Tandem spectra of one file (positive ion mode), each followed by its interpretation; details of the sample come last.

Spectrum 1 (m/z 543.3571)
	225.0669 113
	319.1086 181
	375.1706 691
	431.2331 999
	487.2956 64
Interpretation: Ion C33H52O4P+, likely [M+H]+ of C33H51O4P; structure open. tR 1658 s.
Assigned peaks: m/z 225.0669 C11H14O3P+ | m/z 319.1086 C17H20O4P+ | m/z 375.1706 C21H28O4P+ (loss of C12H24) | m/z 431.2331 C25H36O4P+ (loss of C8H16) | m/z 487.2956 C29H44O4P+ (loss of C4H8)

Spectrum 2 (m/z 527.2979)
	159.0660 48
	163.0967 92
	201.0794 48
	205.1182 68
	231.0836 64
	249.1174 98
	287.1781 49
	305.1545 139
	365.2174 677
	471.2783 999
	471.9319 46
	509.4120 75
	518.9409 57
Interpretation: Tentative composition C31H43O7+. This scan alone may not settle the call. tR 1660 s.

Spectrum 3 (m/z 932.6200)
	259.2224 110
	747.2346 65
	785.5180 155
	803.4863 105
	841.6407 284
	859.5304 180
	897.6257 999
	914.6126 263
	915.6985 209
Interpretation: Tentative composition C49H91NO13P+. This scan alone may not settle the call. tR 1667 s.

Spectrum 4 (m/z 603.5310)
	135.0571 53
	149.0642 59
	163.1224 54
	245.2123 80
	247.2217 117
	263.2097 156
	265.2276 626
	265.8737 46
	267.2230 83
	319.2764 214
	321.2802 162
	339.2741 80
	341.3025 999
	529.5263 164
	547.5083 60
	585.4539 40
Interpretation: Tentative composition C39H71O4+. tR 1668 s.

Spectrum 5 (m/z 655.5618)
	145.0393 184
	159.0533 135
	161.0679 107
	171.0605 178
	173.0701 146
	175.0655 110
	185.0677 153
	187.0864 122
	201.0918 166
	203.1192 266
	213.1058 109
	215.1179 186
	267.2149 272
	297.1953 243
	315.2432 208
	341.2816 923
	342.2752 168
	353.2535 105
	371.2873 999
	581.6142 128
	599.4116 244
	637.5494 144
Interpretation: Ion formula C43H75O4+; adduct and structure open. This scan alone may not settle the call. Some main peaks are unassigned, so the spectrum may be mixed. tR 1669 s.

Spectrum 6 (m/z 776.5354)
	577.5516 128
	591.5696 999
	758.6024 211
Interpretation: Tentative composition C41H79NO10P+. This scan alone may not settle the call. tR 1669 s.
Assigned peaks: m/z 577.5516 C38H73O3+ (loss of C3H6NO7P) | m/z 591.5696 C39H75O3+ (loss of C2H4NO7P)

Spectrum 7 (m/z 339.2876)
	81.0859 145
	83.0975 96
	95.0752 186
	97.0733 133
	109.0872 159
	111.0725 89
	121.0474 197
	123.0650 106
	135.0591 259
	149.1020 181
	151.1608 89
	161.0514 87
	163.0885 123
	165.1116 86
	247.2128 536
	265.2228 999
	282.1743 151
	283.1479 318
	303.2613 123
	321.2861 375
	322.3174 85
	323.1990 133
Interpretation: Ion formula C21H39O3+; adduct and structure open. This scan alone may not settle the call. Some main peaks are unassigned, so the spectrum may be mixed. tR 1674 s.

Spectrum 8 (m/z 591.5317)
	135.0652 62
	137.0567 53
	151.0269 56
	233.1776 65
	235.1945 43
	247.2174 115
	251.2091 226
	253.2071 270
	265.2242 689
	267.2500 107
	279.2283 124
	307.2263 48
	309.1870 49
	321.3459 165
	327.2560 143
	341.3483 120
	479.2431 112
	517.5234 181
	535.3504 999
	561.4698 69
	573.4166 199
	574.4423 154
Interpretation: Ion formula C38H71O4+; adduct and structure open. This scan alone may not settle the call. Some main peaks are unassigned, so the spectrum may be mixed. tR 1674 s.

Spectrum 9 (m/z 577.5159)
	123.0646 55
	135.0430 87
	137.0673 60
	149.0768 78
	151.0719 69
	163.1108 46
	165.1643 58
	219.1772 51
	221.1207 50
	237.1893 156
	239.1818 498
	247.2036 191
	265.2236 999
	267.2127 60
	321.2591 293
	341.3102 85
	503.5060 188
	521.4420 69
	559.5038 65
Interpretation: Tentative composition C37H69O4+. This scan alone may not settle the call. tR 1677 s.

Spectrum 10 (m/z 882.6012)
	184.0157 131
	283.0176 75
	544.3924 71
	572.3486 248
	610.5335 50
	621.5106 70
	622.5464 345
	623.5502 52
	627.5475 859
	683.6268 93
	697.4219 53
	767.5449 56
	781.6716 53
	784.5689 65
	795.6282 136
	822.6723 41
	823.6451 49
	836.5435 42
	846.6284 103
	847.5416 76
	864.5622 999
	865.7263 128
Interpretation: Tentative composition C45H89NO13P+. Another ion of the same compound would help confirm this. tR 1678 s.

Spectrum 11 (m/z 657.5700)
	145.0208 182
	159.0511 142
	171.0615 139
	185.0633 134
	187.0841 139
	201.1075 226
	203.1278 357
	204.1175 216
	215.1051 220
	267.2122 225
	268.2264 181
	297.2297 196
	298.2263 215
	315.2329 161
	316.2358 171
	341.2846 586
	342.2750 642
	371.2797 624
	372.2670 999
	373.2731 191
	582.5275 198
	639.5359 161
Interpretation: Tentative composition C43H75O4+. What was isolated is the M+2 isotope of that ion. tR 1678 s.

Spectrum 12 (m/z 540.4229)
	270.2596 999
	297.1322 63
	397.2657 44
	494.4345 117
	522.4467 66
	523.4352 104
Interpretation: Tentative composition C31H58NO6+. This scan alone may not settle the call. Some main peaks are unassigned, so the spectrum may be mixed. tR 1679 s.

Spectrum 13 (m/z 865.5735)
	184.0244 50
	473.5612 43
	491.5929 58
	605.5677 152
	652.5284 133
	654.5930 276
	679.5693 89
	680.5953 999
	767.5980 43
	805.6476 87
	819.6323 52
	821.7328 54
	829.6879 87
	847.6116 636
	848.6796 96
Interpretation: Tentative composition C45H86O13P+. Another ion of the same compound would help confirm this. tR 1680 s.

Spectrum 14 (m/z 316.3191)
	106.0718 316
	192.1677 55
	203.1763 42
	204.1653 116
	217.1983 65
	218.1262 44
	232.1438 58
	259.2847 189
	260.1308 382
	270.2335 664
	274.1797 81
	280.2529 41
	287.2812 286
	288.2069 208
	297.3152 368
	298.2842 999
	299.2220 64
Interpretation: Tentative composition C19H42NO2+. tR 1684 s.

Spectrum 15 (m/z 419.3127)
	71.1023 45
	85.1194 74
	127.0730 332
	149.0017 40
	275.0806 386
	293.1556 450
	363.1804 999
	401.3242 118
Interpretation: Ion formula C26H43O4+; adduct and structure open. This scan alone may not settle the call. Some main peaks are unassigned, so the spectrum may be mixed. tR 1686 s.

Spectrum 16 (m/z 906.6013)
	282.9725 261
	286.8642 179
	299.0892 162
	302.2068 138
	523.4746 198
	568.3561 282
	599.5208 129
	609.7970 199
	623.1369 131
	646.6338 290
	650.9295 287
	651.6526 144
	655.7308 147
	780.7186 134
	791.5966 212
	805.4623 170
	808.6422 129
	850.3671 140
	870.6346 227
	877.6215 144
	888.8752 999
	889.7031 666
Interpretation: Tentative composition C47H89NO13P+. Another ion of the same compound would help confirm this. Some main peaks are unassigned, so the spectrum may be mixed. tR 1689 s.

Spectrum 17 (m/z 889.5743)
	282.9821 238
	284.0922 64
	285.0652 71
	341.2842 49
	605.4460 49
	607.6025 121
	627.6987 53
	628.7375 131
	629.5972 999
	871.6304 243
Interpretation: A weak lead: PI 38:3, C47H85O13P, [M+H]+. This scan alone may not settle the call. tR 1690 s.
Assigned peaks: m/z 285.0652 C16H14O3P+

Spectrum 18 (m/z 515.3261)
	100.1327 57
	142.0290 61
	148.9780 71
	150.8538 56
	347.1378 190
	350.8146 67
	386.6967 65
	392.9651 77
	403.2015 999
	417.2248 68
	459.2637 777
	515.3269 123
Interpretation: Ion C31H48O4P+, likely [M+H]+ of C31H47O4P; structure open. tR 1691 s.
Assigned peaks: m/z 347.1378 C19H24O4P+ (loss of C12H24) | m/z 403.2015 C23H32O4P+ (loss of C8H16) | m/z 459.2637 C27H40O4P+ (loss of C4H8) | m/z 515.3269 C31H48O4P+ precursor

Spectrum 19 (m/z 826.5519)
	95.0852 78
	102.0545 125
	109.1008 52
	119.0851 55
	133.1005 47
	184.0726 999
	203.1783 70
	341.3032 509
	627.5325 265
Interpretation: Ion C45H81NO10P+, likely [M+H]+ of C45H80NO10P; structure open. Class: Glycerophospholipids. This scan alone may not settle the call. tR 1693 s.
Assigned peaks: m/z 95.0852 C7H11+ | m/z 102.0545 C4H8NO2+ | m/z 109.1008 C8H13+ | m/z 119.0851 C9H11+ | m/z 133.1005 C10H13+ | m/z 184.0726 C5H15NO4P+ | m/z 203.1783 C15H23+ | m/z 341.3032 C21H41O3+ | m/z 627.5325 C41H71O4+ (loss of C4H10NO6P)
Chance of each structure for C45H80NO10P [M+H]+: CCCCCC=CCC=CCC=CCC=CCCCC(=O)OC(COC(=O)CCCCCCCCCCCCCCCCC)COP(=O)(O)OCCNCC(=O)O (0.20) | something else (0.80)

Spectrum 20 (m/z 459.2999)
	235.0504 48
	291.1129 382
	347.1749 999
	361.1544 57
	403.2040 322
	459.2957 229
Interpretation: Ion C28H44O3P+, likely [M+H]+ of C28H43O3P; structure open. Class: Benzene and substituted derivatives. tR 1699 s.
Assigned peaks: m/z 235.0504 C12H12O3P+ | m/z 291.1129 C16H20O3P+ (loss of C12H24) | m/z 347.1749 C20H28O3P+ (loss of C8H16) | m/z 459.2957 C28H44O3P+ precursor
Chance of each structure for C28H43O3P [M+H]+: bis(2,4-ditert-butylphenyl) hydrogen phosphite, CC(C)(C)c1ccc(OP(O)Oc2ccc(C(C)(C)C)cc2C(C)(C)C)c(C(C)(C)C)c1 (0.24) | CC(C)(C)CC(C)(C)c1ccc(OP(O)Oc2ccc(C(C)(C)CC(C)(C)C)cc2)cc1 (0.05) | bis(3,4-ditert-butylphenyl) hydrogen phosphite, CC(C)(C)c1ccc(OP(O)Oc2ccc(C(C)(C)C)c(C(C)(C)C)c2)cc1C(C)(C)C (0.05) | bis(4-tert-butylphenyl) 2-ethylhexyl phosphite, CCCCC(CC)COP(Oc1ccc(C(C)(C)C)cc1)Oc1ccc(C(C)(C)C)cc1 (0.04) | bis(2,6-ditert-butylphenyl) hydrogen phosphite, CC(C)(C)c1cccc(C(C)(C)C)c1OP(O)Oc1c(C(C)(C)C)cccc1C(C)(C)C (0.04) | something else (0.58)

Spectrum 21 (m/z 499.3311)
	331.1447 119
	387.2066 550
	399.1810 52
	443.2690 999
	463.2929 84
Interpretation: Mass differences fit C4H8 to 443.2690. Ranked ion formulas (unconfirmed): C31H48O3P+ (80% of fragment height). tR 1700 s.

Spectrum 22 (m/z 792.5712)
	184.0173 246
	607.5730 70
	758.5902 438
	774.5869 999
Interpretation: Tentative composition C42H83NO10P+. Some main peaks are unassigned, so the spectrum may be mixed. tR 1708 s.

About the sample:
Species: Homo sapiens
Instrument: LTQ Orbitrap Velos
Preparation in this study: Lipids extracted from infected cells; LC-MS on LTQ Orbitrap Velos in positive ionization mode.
Sample metadata: treatment: icSARS-CoV infection; material: cells; dose: MOI 5; time: 48 h post-infection; method: lipidomics, positive ionization, LTQ Orbitrap Velos; strain: 2B4
Dataset: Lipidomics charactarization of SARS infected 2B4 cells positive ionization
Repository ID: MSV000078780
